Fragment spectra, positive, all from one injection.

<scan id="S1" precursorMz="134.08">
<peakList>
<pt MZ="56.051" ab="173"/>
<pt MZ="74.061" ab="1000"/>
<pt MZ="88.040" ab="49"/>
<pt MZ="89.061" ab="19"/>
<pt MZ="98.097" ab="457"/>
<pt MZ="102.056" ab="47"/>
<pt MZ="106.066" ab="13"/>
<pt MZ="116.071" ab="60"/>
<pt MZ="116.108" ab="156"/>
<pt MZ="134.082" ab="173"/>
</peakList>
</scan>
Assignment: Small ions: 116.071 C5H10NO2+. No confident formula. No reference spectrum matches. Retention time: 4.8 min.

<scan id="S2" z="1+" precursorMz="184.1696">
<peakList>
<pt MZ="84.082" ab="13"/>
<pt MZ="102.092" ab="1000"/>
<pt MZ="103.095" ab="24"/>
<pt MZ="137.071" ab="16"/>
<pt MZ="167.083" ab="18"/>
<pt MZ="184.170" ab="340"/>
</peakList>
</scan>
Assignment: Small ions: 102.092 C5H12NO+. No confident formula. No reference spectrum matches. Retention time: 4.6 min.

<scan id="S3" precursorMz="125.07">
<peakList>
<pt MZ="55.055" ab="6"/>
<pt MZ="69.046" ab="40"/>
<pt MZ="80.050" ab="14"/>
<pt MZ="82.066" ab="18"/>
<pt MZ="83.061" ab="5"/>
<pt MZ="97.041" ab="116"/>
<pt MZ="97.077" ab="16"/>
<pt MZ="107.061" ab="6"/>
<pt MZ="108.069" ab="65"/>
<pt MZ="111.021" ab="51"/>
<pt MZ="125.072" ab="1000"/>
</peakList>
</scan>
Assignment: Small ions: 107.061 C6H7N2+, 97.077 C5H9N2+, 97.041 C4H5N2O+, 82.066 C5H8N+, 80.050 C5H6N+, 69.046 C3H5N2+, 55.055 C4H7+. No confident formula. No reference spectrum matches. Retention time: 4.4 min.

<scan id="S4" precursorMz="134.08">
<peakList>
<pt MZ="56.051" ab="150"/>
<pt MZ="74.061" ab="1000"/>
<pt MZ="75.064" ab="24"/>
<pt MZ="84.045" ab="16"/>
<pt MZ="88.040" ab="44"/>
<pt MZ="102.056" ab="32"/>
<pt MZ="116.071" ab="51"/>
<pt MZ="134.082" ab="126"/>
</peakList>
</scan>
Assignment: Small ions: 116.071 C5H10NO2+. No confident formula. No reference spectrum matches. Retention time: 4.5 min.

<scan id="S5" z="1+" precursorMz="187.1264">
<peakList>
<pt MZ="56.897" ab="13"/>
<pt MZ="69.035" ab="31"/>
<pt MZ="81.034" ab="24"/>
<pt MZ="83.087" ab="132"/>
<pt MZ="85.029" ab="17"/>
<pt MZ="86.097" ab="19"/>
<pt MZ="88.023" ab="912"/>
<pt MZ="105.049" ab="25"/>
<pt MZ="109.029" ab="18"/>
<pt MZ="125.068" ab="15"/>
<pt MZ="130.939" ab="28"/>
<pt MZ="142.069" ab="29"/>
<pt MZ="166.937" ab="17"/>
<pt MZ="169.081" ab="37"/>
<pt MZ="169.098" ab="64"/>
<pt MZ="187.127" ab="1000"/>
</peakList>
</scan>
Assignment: Small ions: 83.087 C6H11+. No confident formula. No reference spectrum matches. Retention time: 4.6 min.

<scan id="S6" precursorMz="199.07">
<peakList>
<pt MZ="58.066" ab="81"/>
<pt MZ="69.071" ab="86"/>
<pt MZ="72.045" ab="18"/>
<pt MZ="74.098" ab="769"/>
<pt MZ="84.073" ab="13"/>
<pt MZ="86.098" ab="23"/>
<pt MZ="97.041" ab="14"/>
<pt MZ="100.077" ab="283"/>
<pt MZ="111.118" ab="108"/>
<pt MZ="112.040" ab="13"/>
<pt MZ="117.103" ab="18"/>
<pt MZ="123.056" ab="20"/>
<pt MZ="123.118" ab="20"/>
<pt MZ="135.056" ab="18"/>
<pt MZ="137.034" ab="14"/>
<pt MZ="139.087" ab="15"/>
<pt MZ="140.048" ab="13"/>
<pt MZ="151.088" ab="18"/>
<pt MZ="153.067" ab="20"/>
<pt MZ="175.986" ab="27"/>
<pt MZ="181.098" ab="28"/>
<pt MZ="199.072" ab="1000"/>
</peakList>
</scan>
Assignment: Small ions: 100.077 C5H10NO+, 74.098 C4H12N+. No confident formula. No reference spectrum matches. Retention time: 4.7 min.

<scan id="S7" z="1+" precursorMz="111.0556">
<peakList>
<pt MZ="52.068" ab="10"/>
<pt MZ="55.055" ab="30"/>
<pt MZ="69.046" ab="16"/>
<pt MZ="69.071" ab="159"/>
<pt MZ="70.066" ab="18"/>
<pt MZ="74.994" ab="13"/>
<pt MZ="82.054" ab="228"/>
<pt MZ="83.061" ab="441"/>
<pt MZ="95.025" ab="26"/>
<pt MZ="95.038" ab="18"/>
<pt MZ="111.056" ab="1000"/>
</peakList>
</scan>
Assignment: Small ions: 95.025 C4H3N2O+, 83.061 C4H7N2+. No confident formula. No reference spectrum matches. Retention time: 4.5 min.

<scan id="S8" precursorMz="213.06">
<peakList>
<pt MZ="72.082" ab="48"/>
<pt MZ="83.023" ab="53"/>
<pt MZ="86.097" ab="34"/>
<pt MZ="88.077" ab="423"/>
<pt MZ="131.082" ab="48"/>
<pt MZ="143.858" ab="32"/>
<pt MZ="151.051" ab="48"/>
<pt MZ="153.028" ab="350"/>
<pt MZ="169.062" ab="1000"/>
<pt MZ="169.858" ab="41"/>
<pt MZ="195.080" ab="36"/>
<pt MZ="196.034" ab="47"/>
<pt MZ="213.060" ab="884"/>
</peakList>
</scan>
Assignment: No confident formula. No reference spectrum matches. Retention time: 4.7 min.

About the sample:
MS platform: Q Exactive
Study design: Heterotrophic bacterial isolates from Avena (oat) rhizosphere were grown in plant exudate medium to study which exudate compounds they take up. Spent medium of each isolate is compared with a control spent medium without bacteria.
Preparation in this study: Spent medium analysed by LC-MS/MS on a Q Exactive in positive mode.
Run details: run type: medium control; material: spent medium; method: Q Exactive, positive mode, LC-MS/MS; treatment: no bacteria (control)
Dataset: Avena isolates exudates uptake
Accession: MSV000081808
